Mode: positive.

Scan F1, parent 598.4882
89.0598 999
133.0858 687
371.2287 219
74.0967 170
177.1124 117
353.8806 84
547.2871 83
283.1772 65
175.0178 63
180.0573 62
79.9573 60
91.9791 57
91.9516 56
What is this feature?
Ion C31H68NO9+, likely [M+NH4]+ of C31H64O9; structure open. Eluted at 11.6 min.
Structure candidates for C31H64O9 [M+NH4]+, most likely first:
CCCCCCCCCCCCCCCOCCOCCOCCOCCOCCOCCOCCOCCO, p=0.26
CCCCCCCCCCCCCC(C)OCCOCCOCCOCCOCCOCCOCCOCCO (in silico), p=0.05
CC(C)CCCC(C)CCCC(C)CCOCCOCCOCCOCCOCCOCCOCCOCCO, p=0.04
other, p=0.65

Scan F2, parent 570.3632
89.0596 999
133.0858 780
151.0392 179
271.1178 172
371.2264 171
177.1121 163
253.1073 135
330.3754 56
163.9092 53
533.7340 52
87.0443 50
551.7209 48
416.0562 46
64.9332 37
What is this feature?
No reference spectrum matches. Formula candidates: C30H52NO9+ (score 0.77, explains 76%). Assuming C30H52NO9+: peaks explained: 371.2264 C16H35O9+, 271.1178 C13H19O6+, 253.1073 C13H17O5+, 177.1121 C8H17O4+, 151.0392 C8H7O3+, 133.0858 C6H13O3+, 89.0596 C4H9O2+, 87.0443 C4H7O2+. Eluted at 11.6 min.

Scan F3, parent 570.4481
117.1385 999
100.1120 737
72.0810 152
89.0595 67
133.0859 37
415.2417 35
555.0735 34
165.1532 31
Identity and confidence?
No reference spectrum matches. Formula candidates: C31H60N3O6+ (score 0.19, explains 72%). Eluted at 11.7 min.

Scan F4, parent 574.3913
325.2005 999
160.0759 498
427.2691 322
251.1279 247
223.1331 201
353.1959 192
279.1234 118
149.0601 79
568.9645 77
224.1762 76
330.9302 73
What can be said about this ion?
Tentative composition C30H56NO9+. Eluted at 11.9 min.
Annotated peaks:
149.0601 C9H9O2+
160.0759 C10H10NO+
223.1331 C13H19O3+
251.1279 C14H19O4+
279.1234 C15H19O5+
325.2005 C18H29O5+
427.2691 C23H39O7+

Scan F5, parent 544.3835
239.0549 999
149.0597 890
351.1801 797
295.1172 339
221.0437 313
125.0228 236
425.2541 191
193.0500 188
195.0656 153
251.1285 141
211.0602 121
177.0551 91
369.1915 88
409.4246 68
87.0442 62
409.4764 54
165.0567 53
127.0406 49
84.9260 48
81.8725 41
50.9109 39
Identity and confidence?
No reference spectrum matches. No formula scored well. Eluted at 12.0 min.

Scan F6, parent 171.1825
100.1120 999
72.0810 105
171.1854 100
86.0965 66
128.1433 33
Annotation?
Ion C10H23N2+, likely [M+H]+ of C10H22N2; structure open. Eluted at 12.1 min.
Annotated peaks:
72.0810 C4H10N+ (C6H13N lost)
86.0965 C5H12N+ (C5H11N lost)
100.1120 C6H14N+ (C4H9N lost)
171.1854 precursor

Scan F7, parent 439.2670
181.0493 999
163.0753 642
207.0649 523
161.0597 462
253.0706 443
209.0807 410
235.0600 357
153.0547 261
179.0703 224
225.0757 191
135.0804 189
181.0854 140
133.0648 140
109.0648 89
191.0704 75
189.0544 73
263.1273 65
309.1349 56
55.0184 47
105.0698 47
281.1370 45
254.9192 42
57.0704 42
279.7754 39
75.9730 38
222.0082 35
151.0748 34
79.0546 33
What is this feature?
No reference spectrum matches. Formula candidates: C24H39O7+ (score 0.32, explains 98%). Eluted at 12.1 min.

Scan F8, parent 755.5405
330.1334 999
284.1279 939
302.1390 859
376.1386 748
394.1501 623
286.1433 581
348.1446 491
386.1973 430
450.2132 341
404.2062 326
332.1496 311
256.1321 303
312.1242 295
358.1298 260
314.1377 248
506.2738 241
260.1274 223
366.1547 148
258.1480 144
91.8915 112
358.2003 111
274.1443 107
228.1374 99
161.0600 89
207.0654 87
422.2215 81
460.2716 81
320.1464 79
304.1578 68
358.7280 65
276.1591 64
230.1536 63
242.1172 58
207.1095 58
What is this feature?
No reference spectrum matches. Formula candidates: C41H75N2O10+ (score 0.45, explains 84%). Eluted at 12.2 min.

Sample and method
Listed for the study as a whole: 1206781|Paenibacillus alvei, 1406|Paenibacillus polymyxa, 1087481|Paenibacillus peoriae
Mass spectrometer: Q Exactive
Sample: treatment: uninoculated control; time: 8 days; method: C18 positive mode Q Exactive; extract: methanol-water 1:1; material: spent coffee grounds
Dataset: Paenibacillus in spent coffee grounds
